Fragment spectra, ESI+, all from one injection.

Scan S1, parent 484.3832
m/z 55.052,178 / 57.069,999 <C4H9+> / 71.085,147 <C5H11+> / 83.083,80 / 85.102,71 <C6H13+> / 89.061,132 / 148.105,40 / 167.061,58 / 239.075,30 / 321.101,35.
Result: Tentatively CCCCCCCCCCOCCOCCOCCOCCOCCOCCOCCO or a related isomer (C24H50O8, [M+NH4]+). Class: Organooxygen compounds. A better scan would help confirm this. tR 144 s.
Possible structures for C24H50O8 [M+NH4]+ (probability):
- CCCCCCCCCCOCCOCCOCCOCCOCCOCCOCCO, p=0.54
- CC(C)CCCCCCCOCCOCCOCCOCCOCCOCCOCCO, p=0.03
- none of these, p=0.43

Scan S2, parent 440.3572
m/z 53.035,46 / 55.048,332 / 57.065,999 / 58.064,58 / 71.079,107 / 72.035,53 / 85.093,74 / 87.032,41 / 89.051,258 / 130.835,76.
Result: Tentative composition C22H50NO7+. A better scan would help confirm this. Some main peaks are unassigned, so the spectrum may be mixed. tR 144 s.

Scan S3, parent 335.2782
m/z 53.036,119 / 55.054,154 <C4H7+> / 56.058,43 / 57.069,999 <C4H9+> / 71.084,102 / 81.070,65 <C6H9+> / 167.077,84 / 178.076,50 / 205.086,55 / 320.128,52.
Result: C18H39O5+; most likely C18H38O5 as [M+H]+. No structure assigned. A better scan would help confirm this. tR 146 s.
Possible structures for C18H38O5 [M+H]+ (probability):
- 2-[2-[2-(2-decoxyethoxy)ethoxy]ethoxy]ethanol, CCCCCCCCCCOCCOCCOCCOCCO, p=0.42
- 2-[2-[2-[2-(3-methylnonoxy)ethoxy]ethoxy]ethoxy]ethanol, CCCCCCC(C)CCOCCOCCOCCOCCO, p=0.05
- none of these, p=0.53

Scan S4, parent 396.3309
m/z 55.055,73 <C4H7+> / 57.069,999 <C4H9+> / 71.082,131 / 89.057,153 / 95.081,84 / 105.073,264 / 123.048,62 / 130.076,112 / 158.054,150 / 330.820,67.
Result: C20H46NO6+; most likely C20H42O6 as [M+NH4]+. No structure assigned. A better scan would help confirm this. tR 146 s.

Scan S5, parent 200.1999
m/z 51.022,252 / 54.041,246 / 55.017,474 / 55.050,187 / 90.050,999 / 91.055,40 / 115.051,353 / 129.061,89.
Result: Composition C12H26NO+; not identified further. A better scan would help confirm this. Some main peaks are unassigned, so the spectrum may be mixed. tR 149 s.

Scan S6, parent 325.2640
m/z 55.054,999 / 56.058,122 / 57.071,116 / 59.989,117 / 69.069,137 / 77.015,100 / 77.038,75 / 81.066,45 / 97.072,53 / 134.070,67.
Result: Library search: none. Tentative formulas, best first: C22H33N2+ 0.15. Small ions: 69.069 C5H9+, 57.071 C4H9+, 55.054 C4H7+. tR 149 s.

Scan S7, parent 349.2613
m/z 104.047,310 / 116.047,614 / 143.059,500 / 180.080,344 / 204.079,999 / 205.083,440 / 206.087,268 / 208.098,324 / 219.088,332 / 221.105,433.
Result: C24H33N2+; most likely C24H32N2 as [M+H]+. No structure assigned. Some main peaks are unassigned, so the spectrum may be mixed. tR 149 s.

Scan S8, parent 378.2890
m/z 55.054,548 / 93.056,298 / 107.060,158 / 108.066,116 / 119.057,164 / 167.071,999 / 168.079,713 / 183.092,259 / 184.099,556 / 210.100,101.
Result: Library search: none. No confident formula. Small ions: 55.054 C4H7+. tR 152 s.

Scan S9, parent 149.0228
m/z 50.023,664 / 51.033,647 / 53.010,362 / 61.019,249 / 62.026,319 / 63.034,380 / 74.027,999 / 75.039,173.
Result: Tentative composition C8H5O3+. Some main peaks are unassigned, so the spectrum may be mixed. tR 153 s.

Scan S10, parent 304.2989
m/z 58.065,300 <C3H8N+> / 59.070,57 / 65.037,386 <C5H5+> / 66.044,52 / 67.053,124 <C5H7+> / 71.070,37 / 91.054,999 <C7H7+> / 92.055,122 / 107.085,33 / 108.077,53.
Result: [M]+ of C21H38N; probably Benzododecinium, CCCCCCCCCCCC[N+](C)(C)Cc1ccccc1 or a near isomer. Class: Benzene and substituted derivatives. tR 157 s.
Possible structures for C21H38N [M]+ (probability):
- Benzododecinium, CCCCCCCCCCCC[N+](C)(C)Cc1ccccc1, p=0.87
- none of these, p=0.13

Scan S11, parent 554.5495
m/z 55.054,149 <C4H7+> / 57.070,999 <C4H9+> / 58.073,110 / 69.070,144 <C5H9+> / 70.065,440 / 71.084,281 <C5H11+> / 84.090,86 / 85.100,110 <C6H13+> / 88.074,380 / 95.086,107 <C7H11+>.
Result: Tentative composition C35H72NO3+. tR 158 s.

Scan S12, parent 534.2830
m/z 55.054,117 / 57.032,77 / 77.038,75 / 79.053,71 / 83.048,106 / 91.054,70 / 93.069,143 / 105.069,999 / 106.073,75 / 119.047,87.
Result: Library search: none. Tentative formulas, best first: C32H40NO6+ 0.27. Small ions: 57.032 C3H5O+, 55.054 C4H7+. tR 162 s.

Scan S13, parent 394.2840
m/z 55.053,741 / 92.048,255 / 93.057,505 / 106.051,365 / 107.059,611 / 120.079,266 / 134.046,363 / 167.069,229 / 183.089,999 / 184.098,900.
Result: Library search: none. No confident formula. Small ions: 55.053 C4H7+. tR 163 s.

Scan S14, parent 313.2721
m/z 54.057,102 / 55.054,272 <C4H7+> / 56.055,108 / 57.033,999 <C3H5O+> / 57.069,346 <C4H9+> / 65.035,244 / 66.047,116 / 67.051,380 / 69.070,130 <C5H9+> / 129.061,80.
Result: C19H37O3+; most likely C19H36O3 as [M+H]+. No structure assigned. A better scan would help confirm this. tR 167 s.

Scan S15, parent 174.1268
m/z 50.013,332 / 51.022,999 <C4H3+> / 63.022,354 <C5H3+> / 65.037,927 <C5H5+> / 77.038,693 <C6H5+ (loss of C6H11N)> / 78.040,248 / 89.036,897 / 103.053,236 <C8H7+ (loss of C4H9N)> / 115.053,732 <C9H7+ (loss of C3H9N)> / 117.053,264.
Result: Tentatively 2,2,4-Trimethyl-1,2-dihydroquinoline, CC1=CC(C)(C)Nc2ccccc21 (C12H15N, [M+H]+). tR 173 s.
Possible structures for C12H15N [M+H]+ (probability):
- 2,2,4-Trimethyl-1,2-dihydroquinoline, CC1=CC(C)(C)Nc2ccccc21, p=0.54
- none of these, p=0.46

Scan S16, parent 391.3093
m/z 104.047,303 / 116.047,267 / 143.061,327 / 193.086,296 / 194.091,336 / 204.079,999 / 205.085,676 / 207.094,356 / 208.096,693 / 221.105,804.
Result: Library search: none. No confident formula. tR 177 s.

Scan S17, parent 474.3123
m/z 55.054,48 <C4H7+> / 57.070,999 <C4H9+> / 77.038,247 <C6H5+> / 91.053,60 <C7H7+> / 119.082,54 / 147.115,56 <C11H15+> / 156.019,335 / 174.031,149 <C6H9NO3P+> / 215.026,48 / 250.060,138 <C12H13NO3P+>.
Result: Tentative composition C28H45NO3P+. Class: Benzene and substituted derivatives. tR 178 s.
Possible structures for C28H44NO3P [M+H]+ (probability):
- CC(C)(C)c1ccc(OP(N)(=O)Oc2ccc(C(C)(C)C)cc2C(C)(C)C)c(C(C)(C)C)c1 (in silico), p=0.15
- none of these, p=0.85

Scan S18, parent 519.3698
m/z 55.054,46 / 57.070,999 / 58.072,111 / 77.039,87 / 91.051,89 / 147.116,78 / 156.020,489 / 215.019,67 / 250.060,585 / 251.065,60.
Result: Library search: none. No confident formula. Small ions: 77.039 C6H5+, 57.070 C4H9+. tR 179 s.

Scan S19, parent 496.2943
m/z 55.052,99 <C4H7+> / 57.070,999 <C4H9+> / 58.065,90 <C3H8N+> / 70.063,388 / 71.085,169 <C5H11+> / 73.026,113 / 81.070,104 <C6H9+> / 85.101,178 <C6H13+> / 88.076,263 / 97.064,75.
Result: Tentative composition C28H44NNaO3P+. Another ion of the same compound would help confirm this. tR 180 s.

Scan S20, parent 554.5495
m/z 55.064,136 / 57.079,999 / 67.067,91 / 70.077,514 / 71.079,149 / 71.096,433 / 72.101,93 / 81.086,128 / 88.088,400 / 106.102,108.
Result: Tentative composition C35H72NO3+. A better scan would help confirm this. Some main peaks are unassigned, so the spectrum may be mixed. tR 187 s.

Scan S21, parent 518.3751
m/z 57.070,999 <C4H9+> / 58.074,37 / 95.051,36 / 105.067,49 / 134.095,35 / 155.022,351 / 173.036,70 <C7H10O3P+> / 249.066,544 <C13H14O3P+> / 250.068,113 / 305.127,38.
Result: C31H53NO3P+; most likely C31H49O3P as [M+NH4]+. No structure assigned. tR 189 s.

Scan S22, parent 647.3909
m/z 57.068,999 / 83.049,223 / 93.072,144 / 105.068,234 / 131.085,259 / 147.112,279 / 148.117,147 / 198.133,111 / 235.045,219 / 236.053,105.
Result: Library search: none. No confident formula. Small ions: 131.085 C10H11+, 57.068 C4H9+. tR 191 s.

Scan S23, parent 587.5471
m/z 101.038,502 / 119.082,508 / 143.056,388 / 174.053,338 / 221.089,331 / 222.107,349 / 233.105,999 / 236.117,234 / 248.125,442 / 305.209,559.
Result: Tentative composition C36H72N2NaO2+. Another ion of the same compound would help confirm this. tR 193 s.

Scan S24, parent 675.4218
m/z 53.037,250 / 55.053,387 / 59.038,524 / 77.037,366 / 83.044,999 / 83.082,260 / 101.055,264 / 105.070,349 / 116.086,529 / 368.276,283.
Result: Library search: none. No confident formula. Small ions: 105.070 C8H9+, 55.053 C4H7+. tR 197 s.

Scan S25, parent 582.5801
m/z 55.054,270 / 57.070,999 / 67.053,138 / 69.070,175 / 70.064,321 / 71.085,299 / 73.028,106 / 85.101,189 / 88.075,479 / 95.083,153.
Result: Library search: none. Tentative formulas, best first: C37H76NO3+ 0.75. The first would be C37H75NO3 as [M+H]+. Under C37H76NO3+: main product ions: 88.075 C4H10NO+, 85.101 C6H13+, 73.028 C3H5O2+, 71.085 C5H11+, 70.064 C4H8N+, 69.070 C5H9+, 67.053 C5H7+, 57.070 C4H9+, 55.054 C4H7+. tR 209 s.

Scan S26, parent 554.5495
m/z 55.054,89 <C4H7+> / 57.069,999 <C4H9+> / 58.071,116 / 69.068,61 / 70.064,622 / 71.086,217 <C5H11+> / 85.098,74 / 88.074,371 / 95.083,93 / 102.089,91.
Result: Tentative composition C35H72NO3+. tR 210 s.

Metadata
Source: Antarctic bacteria
Mass spectrometer: Agilent QTOF
Study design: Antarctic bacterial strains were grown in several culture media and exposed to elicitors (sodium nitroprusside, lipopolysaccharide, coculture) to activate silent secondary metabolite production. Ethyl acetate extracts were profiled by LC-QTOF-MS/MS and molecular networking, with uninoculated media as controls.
Medium: ISP4
Title: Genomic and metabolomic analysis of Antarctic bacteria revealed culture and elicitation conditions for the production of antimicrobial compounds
